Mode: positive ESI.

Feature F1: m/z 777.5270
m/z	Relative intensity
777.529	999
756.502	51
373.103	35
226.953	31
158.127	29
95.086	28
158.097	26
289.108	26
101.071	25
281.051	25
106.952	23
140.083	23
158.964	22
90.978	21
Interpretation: Low-mass fragments fit 101.071 C4H9N2O+, 95.086 C7H11+. No confident formula. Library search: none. It comes off at 23.0 min.

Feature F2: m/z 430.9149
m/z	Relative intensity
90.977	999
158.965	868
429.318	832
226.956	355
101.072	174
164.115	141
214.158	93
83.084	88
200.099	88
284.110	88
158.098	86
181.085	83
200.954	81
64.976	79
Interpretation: Likely inorganic or metal-containing ion. It comes off at 25.5 min.

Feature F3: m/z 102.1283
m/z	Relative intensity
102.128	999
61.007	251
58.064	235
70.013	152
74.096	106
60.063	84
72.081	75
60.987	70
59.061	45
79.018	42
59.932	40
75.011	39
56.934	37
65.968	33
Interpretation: Low-mass fragments fit 72.081 C4H10N+. No confident formula. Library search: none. It comes off at 27.5 min.

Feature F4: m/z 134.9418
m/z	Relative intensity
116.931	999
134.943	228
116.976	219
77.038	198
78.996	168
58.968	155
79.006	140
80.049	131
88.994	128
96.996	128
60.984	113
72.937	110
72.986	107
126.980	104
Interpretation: Likely inorganic or metal-containing ion. This scan alone may not settle the call. It comes off at 29.6 min.

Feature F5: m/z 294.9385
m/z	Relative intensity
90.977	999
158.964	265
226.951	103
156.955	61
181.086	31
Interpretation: Likely inorganic or metal-containing ion. It comes off at 22.1 min.

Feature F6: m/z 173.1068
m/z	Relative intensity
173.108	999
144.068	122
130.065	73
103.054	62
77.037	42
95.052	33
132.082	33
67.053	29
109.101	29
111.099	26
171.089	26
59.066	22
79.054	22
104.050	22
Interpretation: Tentative composition C11H13N2+. Class: Diazanaphthalenes. It comes off at 26.6 min.
Peak formulas, by exact mass: 67.053 C5H7+ loss of C6H6N2; 79.054 C6H7+ loss of C5H6N2; 103.054 C8H7+ loss of C3H6N2; 104.050 C7H6N+ loss of C4H7N; 130.065 C9H8N+ loss of C2H5N; 132.082 C9H10N+ loss of C2H3N; 144.068 C9H8N2+•; 173.108 C11H13N2+ precursor

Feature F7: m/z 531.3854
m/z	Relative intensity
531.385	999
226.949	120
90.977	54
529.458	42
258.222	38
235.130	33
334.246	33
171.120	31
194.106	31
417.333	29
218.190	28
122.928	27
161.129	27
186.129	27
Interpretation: Low-mass fragments fit 161.129 C7H17N2O2+. No confident formula. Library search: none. It comes off at 27.3 min.

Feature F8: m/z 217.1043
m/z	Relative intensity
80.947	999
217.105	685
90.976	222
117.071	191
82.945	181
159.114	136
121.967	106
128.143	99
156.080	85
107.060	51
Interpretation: Likely inorganic or metal-containing ion. It comes off at 23.6 min.

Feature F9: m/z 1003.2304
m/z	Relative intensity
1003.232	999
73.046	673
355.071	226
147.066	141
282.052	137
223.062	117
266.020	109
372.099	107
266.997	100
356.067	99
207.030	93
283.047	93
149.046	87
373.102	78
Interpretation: Low-mass fragments fit 149.046 C6H5N4O+. No confident formula. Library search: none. It comes off at 25.1 min.

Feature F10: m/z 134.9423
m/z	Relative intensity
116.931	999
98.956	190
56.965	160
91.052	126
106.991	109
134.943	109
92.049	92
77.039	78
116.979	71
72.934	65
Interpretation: Likely inorganic or metal-containing ion. It comes off at 30.0 min.

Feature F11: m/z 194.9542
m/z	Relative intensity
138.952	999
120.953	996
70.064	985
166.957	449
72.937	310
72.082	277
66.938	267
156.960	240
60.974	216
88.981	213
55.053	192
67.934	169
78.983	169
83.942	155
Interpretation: Likely inorganic or metal-containing ion. It comes off at 28.5 min.

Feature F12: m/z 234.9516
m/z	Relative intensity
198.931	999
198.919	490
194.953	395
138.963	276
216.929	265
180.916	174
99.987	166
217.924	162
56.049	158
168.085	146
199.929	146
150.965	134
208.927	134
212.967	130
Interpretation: Likely inorganic or metal-containing ion. It comes off at 29.9 min.

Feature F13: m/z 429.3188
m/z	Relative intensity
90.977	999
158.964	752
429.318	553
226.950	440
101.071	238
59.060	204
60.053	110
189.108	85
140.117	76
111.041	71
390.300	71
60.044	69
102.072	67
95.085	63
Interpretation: Low-mass fragments fit 101.071 C4H9N2O+, 95.085 C7H11+, 60.044 C2H6NO+, 59.060 C2H7N2+. No confident formula. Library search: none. It comes off at 25.9 min.

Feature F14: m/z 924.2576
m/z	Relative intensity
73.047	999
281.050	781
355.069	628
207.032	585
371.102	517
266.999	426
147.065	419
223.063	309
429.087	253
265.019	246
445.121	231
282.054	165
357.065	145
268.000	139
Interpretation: Low-mass fragments fit 147.065 C6H11O4+. No confident formula. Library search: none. It comes off at 24.1 min.

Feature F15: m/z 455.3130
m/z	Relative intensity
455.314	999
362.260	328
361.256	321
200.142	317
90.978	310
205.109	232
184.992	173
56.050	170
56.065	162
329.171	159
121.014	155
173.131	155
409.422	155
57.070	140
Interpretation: Low-mass fragments fit 57.070 C4H9+, 56.050 C3H6N+. No confident formula. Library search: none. It comes off at 22.4 min.

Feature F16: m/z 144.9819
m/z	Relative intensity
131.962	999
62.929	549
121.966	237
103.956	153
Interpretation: Likely inorganic or metal-containing ion. It comes off at 24.7 min.

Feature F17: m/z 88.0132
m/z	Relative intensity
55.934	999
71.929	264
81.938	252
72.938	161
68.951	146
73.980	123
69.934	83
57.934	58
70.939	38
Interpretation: Likely inorganic or metal-containing ion. It comes off at 27.9 min.

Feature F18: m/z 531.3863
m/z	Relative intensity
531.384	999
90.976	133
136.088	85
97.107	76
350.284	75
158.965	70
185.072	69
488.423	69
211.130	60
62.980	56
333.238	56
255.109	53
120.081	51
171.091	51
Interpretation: Low-mass fragments fit 171.091 C11H11N2+, 120.081 C8H10N+. Possible markers: 120.081 (phenylalanine immonium). No confident formula. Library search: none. It comes off at 26.3 min.

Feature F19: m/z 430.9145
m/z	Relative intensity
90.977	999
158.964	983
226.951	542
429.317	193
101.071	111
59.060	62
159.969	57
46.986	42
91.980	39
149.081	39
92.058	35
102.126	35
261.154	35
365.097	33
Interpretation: Reads as salt cluster ion (C6H6O12Na7+). It comes off at 24.8 min.

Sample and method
Species: Pseudomonas aeruginosa
Mass spectrometer: timsTOF Pro
Method: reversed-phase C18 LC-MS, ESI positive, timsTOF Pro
Extract: methanol
Strain: isolate MHH16798
Medium: LB medium
Time: grown to OD600 about 2
Material: bacterial cell pellet
Dataset: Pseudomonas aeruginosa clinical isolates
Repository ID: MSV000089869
